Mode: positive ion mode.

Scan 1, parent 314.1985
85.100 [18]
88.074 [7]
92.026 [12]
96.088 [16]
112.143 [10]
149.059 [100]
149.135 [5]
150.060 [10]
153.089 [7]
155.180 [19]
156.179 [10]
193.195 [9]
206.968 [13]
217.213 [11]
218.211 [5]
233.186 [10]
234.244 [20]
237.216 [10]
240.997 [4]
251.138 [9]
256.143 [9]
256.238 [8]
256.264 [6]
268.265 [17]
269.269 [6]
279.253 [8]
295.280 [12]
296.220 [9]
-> By mass alone: 155.180 C11H23+, 85.100 C6H13+. No formula scored well. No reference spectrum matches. It comes off at 334 s.

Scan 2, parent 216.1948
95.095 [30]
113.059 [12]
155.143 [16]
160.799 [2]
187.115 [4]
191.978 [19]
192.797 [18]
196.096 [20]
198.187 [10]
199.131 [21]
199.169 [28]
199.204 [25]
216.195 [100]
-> Best ion formula, uncertain: C12H26NO2+. This scan alone may not settle the call. It comes off at 281 s.

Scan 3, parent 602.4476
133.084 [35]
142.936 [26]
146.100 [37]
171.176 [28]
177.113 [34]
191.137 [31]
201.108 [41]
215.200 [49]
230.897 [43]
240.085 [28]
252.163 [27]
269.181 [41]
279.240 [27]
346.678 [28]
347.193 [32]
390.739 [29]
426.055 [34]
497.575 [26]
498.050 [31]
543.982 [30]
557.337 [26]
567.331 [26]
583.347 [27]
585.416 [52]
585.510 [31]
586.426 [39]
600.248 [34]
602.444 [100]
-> Best ion formula, uncertain: C29H64NO11+. This spectrum alone may not be enough to confirm it. Some main peaks are unassigned, so the spectrum may be mixed. It comes off at 349 s.

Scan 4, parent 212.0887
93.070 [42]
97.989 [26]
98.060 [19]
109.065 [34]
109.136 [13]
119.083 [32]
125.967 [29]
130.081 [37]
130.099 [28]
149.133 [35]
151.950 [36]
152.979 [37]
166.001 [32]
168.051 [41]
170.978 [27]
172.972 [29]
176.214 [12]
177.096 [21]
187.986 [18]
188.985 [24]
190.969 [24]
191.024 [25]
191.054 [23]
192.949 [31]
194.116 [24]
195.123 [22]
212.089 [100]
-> Best ion formula, uncertain: C8H15NNaO4+. This ion alone may not settle the call. Some main peaks are unassigned, so the spectrum may be mixed. It comes off at 161 s.

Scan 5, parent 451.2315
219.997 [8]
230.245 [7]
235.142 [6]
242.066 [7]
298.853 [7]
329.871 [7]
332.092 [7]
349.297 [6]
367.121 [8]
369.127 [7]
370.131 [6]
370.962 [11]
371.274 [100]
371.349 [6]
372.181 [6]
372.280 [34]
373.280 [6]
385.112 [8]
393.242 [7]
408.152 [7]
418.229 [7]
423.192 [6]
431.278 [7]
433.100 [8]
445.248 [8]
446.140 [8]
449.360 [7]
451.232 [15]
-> Ion C19H40NaO8S+, likely [M+Na]+ of C19H40O8S; structure open. This ion alone may not settle the call. Estimated probability 0.71. It comes off at 364 s.
Fragment ions: 371.274 C19H40NaO5+; 451.232 precursor

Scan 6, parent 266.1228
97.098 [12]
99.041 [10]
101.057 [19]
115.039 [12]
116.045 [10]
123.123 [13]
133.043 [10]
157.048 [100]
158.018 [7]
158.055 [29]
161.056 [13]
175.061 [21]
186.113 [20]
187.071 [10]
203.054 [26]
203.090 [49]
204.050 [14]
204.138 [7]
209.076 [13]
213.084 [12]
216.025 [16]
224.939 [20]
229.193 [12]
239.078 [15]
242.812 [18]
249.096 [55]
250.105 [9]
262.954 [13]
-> Best ion formula, uncertain: C10H20NO7+. Estimated probability 0.57. It comes off at 172 s.
Fragment ions: 115.039 C5H7O3+; 157.048 C7H9O4+; 175.061 C7H11O5+; 186.113 C9H16NO3+; 203.054 C8H11O6+; 203.090 C9H15O5+; 204.050 C7H10NO6+; 249.096 C10H17O7+

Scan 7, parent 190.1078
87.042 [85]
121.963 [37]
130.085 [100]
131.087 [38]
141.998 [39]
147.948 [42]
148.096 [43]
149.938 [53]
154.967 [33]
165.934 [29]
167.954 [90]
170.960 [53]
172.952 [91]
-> Best ion formula, uncertain: C8H16NO4+. This scan alone may not settle the call. Some main peaks are unassigned, so the spectrum may be mixed. It comes off at 277 s.

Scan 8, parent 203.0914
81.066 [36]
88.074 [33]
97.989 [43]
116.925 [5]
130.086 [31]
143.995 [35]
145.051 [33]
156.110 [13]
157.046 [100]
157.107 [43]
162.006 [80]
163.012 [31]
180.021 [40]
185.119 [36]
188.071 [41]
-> Best ion formula, uncertain: C9H15O5+. May be an in-source fragment. Some main peaks are unassigned, so the spectrum may be mixed. It comes off at 238 s.

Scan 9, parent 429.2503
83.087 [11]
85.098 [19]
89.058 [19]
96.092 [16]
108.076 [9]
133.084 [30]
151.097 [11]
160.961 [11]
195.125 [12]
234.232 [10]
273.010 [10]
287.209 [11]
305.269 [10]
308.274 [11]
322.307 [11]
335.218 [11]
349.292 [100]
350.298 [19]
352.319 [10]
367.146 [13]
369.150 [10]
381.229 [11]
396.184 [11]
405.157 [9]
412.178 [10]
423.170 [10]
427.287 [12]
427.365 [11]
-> The ion is C19H41O8S+. This scan alone may not settle the call. Some main peaks are unassigned, so the spectrum may be mixed. It comes off at 367 s.

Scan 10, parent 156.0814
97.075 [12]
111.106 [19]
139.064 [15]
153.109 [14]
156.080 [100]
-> Best ion formula, uncertain: C11H10N+. May be an in-source fragment. It comes off at 594 s.

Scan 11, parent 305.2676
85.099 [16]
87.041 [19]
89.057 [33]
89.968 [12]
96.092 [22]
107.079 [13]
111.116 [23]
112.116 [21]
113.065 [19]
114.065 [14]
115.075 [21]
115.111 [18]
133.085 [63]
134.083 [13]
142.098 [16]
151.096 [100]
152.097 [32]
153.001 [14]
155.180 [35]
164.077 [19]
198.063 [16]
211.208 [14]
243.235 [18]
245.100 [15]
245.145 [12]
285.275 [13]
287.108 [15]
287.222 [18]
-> Best ion formula, uncertain: C17H37O4+. Some main peaks are unassigned, so the spectrum may be mixed. It comes off at 362 s.

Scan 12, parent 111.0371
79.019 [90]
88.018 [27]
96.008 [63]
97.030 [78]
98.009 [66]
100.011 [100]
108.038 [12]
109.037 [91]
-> No formula scored well. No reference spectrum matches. It comes off at 396 s.

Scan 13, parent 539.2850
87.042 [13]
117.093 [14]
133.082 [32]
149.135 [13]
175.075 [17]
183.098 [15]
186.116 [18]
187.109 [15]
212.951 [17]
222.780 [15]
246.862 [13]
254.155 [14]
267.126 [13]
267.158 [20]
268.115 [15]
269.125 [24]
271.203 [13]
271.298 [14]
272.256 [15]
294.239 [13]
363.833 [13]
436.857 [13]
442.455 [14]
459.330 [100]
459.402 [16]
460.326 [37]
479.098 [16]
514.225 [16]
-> Best ion formula, uncertain: C23H48NaO10S+. This ion alone may not settle the call. It comes off at 375 s.

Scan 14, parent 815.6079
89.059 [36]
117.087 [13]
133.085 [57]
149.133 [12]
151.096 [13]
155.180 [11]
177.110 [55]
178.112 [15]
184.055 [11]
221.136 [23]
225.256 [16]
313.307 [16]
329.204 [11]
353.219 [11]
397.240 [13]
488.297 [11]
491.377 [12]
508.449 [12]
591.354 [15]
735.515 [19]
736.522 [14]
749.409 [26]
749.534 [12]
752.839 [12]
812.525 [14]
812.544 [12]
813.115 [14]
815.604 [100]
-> By mass alone: 155.180 C11H23+, 149.133 C11H17+, 89.059 C4H9O2+. Commonly read as 89.059 (polyethylene glycol unit), though other structures fit. No formula scored well. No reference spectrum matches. It comes off at 486 s.

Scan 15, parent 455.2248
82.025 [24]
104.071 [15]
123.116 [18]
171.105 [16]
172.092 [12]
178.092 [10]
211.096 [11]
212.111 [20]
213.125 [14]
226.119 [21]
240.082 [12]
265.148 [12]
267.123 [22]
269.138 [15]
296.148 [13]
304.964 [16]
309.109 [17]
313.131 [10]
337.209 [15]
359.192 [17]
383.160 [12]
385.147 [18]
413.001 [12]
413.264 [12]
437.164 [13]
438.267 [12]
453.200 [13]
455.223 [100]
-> The ion is C21H36NaO9+. This ion alone may not settle the call. It comes off at 264 s.

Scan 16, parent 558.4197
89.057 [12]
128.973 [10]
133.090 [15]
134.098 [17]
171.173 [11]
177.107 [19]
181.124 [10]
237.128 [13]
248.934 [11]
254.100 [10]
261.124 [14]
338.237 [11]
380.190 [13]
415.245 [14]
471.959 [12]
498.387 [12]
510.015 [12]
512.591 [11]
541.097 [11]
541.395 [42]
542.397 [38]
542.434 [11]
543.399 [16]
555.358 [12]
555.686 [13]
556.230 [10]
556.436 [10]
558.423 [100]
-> Best ion formula, uncertain: C27H60NO10+. This ion alone may not settle the call. It comes off at 349 s.

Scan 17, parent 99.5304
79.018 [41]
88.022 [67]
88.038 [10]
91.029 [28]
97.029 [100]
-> No formula scored well. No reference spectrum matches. It comes off at 262 s.

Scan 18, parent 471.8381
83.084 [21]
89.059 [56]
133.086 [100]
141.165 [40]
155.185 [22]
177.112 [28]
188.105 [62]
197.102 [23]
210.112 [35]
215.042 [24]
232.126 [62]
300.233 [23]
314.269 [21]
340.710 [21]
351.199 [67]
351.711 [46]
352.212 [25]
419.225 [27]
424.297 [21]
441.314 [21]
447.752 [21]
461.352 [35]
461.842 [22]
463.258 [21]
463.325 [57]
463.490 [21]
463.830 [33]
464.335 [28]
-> By mass alone: 89.059 C4H9O2+, 83.084 C6H11+. Commonly read as 89.059 (polyethylene glycol unit), though other structures fit. No formula scored well. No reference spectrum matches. It comes off at 486 s.

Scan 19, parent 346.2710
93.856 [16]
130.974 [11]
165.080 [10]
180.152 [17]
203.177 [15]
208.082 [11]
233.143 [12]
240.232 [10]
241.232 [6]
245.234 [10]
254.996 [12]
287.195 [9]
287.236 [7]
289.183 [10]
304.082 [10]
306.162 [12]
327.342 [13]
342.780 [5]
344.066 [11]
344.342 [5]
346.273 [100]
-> Best ion formula, uncertain: C20H37NNaO2+. This ion alone may not settle the call. It comes off at 404 s.

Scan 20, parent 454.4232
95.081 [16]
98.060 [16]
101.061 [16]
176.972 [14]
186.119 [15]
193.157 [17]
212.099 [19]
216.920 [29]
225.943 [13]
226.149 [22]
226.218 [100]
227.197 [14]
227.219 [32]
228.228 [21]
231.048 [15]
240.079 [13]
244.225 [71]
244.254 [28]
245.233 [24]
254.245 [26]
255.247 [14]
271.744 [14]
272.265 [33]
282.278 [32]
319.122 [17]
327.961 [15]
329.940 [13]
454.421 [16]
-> Best ion formula, uncertain: C28H56NO3+. This scan alone may not settle the call. Some main peaks are unassigned, so the spectrum may be mixed. It comes off at 572 s.

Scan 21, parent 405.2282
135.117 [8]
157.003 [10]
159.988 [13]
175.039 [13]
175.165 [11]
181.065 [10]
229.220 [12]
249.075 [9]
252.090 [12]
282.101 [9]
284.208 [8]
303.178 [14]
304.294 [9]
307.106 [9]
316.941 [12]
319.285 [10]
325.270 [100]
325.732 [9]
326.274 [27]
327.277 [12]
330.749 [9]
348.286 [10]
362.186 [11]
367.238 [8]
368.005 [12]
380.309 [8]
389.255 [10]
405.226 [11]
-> Precursor loses SO3 to 325.270. By mass alone: 135.117 C10H15+. No formula scored well. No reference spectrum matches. It comes off at 433 s.

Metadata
Source: Homo sapiens
MS platform: maXis
Clinical group: healthy
Time: week 0
Method: C18 positive ESI, maXis Q-TOF
Treatment: personal products before study
Material: skin swab, Face
Title: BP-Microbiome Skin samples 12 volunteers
